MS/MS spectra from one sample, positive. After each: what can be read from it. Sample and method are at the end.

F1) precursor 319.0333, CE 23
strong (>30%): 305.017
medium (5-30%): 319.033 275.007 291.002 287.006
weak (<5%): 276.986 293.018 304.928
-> Tentative formulas, best first: C8H15O11S+, score 0.48. Retention time: 119 s.

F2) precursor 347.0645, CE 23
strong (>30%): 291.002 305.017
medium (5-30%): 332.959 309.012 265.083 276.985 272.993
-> Precursor loses C3H6 to 305.017, C4H8 to 291.002. Retention time: 120 s.

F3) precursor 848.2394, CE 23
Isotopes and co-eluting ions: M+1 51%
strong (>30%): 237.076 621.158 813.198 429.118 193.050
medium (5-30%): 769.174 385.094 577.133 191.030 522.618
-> Ion formula probably C42H42NO18+. (p = 0.82). Retention time: 124 s.
Peak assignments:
- 621.158 C32H29O13+
- 577.133 C30H25O12+
- 429.118 C22H21O9+
- 385.094 C23H15NO5+•
- 237.076 C12H13O5+
- 193.050 C10H9O4+

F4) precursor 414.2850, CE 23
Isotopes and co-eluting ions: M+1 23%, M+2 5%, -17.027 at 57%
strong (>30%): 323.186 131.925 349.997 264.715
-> Ion formula probably C22H40NO6+. A better scan would help confirm this. Much of the strong signal is not assigned to this ion. Retention time: 117 s.

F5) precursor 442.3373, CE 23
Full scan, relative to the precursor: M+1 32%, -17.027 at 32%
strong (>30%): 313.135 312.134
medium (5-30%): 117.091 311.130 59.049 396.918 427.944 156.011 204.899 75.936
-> Ion formula probably C21H48NO8+. Much of the strong signal is not assigned to this ion. Retention time: 125 s.

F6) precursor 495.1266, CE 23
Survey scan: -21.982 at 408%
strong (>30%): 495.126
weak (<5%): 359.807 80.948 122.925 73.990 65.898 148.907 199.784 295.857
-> Ion formula probably C24H24NaO10+. Another ion of the same compound would help confirm this. Retention time: 120 s.

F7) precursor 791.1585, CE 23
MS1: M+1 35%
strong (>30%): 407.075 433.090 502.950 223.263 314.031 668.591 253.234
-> Ion formula probably C40H32NaO16+. Another ion of the same compound would help confirm this. Retention time: 124 s.

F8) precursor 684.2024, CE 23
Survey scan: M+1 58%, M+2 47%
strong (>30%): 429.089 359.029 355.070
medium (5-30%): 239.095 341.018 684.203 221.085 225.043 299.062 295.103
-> Reads as siloxane background ion. (p = 0.95). Retention time: 124 s.

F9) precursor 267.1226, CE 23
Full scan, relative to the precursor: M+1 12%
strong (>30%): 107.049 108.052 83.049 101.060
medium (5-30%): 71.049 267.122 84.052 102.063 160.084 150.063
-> Ion formula probably C14H19O5+. (p = 0.81). Retention time: 117 s.
Structure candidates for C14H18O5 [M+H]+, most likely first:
- COC1CC(O)C2OC(c3ccccc3)OCC2O1: 0.07
- Methyl 4,6-O-benzylidene-3-deoxy-a-glucopyranoside, COC1OC2COC(c3ccccc3)OC2CC1O: 0.06
- not listed: 0.87
Peak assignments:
- 267.122 precursor
- 107.049 C7H7O+
- 101.060 C5H9O2+
- 83.049 C5H7O+
- 71.049 C4H7O+

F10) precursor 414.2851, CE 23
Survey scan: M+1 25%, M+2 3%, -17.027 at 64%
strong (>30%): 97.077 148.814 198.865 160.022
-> Ion formula probably C22H40NO6+. Another ion of the same compound would help confirm this. Much of the strong signal is not assigned to this ion. Retention time: 122 s.

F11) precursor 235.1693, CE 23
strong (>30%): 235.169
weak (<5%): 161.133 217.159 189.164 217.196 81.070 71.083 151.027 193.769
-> C15H23O2+; most likely C15H22O2 as [M+H]+. No structure assigned. (p = 0.74). Retention time: 122 s.
Structure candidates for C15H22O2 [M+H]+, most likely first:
- Valerenic acid, CC(=CC1CCC(C)C2CCC(C)=C12)C(=O)O: 0.38
- CC1CCC2C(C)C(=O)OC(C3=CCCC3)C12: 0.04
- not listed: 0.58
Peak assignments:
- 235.169 precursor
- 217.159 C15H21O+ (H2O lost)
- 189.164 C14H21+ (CH2O2 lost)
- 161.133 C12H17+ (C3H6O2 lost)
- 81.070 C6H9+

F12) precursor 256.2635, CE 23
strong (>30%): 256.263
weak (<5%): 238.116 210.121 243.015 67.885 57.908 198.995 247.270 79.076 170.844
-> Ion formula probably C16H34NO+. A better scan would help confirm this. Retention time: 122 s.

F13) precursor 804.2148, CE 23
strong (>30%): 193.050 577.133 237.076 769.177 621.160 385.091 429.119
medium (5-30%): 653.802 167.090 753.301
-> C40H38NO17+; most likely C40H34O17 as [M+NH4]+. No structure assigned. (p = 0.83). Retention time: 121 s.
Structure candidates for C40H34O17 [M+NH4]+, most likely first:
- O=C(O)c1ccc(C(=O)OCCOC(=O)c2ccc(C(=O)OCCOC(=O)c3ccc(C(=O)OCCOC(=O)c4ccc(C(=O)OCCO)cc4)cc3)cc2)cc1: 0.45
- not listed: 0.55
Peak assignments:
- 769.177 C40H33O16+ (H2O + NH3 lost)
- 621.160 C32H29O13+
- 577.133 C30H25O12+
- 429.119 C22H21O9+
- 385.091 C20H17O8+
- 237.076 C12H13O5+
- 193.050 C10H9O4+

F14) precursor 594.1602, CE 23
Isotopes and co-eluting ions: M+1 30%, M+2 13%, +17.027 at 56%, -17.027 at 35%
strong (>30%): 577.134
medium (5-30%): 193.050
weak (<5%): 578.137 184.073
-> Ion formula probably C30H28NO12+. (p = 0.72). Retention time: 124 s.
Peak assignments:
- 577.134 C30H25O12+ (NH3 lost)
- 193.050 C10H9O4+

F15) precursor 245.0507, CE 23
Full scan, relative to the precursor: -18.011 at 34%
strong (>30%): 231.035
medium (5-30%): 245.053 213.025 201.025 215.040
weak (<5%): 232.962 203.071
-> Tentative formulas, best first: C10H14ClN2OS+, score 0.76; C9H14N2O2PS+, score 0.16. The first would be C10H13ClN2OS as [M+H]+. Under C10H14ClN2OS+: fragment formulas: 231.035 C9H12ClN2OS+, 215.040 C9H12ClN2S+, 213.025 C9H10ClN2S+, 201.025 C8H10ClN2S+. Precursor loses CH4O to 213.025. Retention time: 119 s.

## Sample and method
Sample origin: Homo sapiens
Acquired on: Thermo Orbitrap Exploris 240
Preparation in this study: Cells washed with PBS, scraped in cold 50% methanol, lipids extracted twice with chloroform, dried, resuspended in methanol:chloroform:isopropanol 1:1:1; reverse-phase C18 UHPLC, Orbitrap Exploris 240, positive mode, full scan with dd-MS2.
Strain: HFF-hTERT fibroblasts
Time: 24 hours post infection
Material: cultured fibroblast cells
Treatment: mock infection
Sample: infection status: Uninfected
Study: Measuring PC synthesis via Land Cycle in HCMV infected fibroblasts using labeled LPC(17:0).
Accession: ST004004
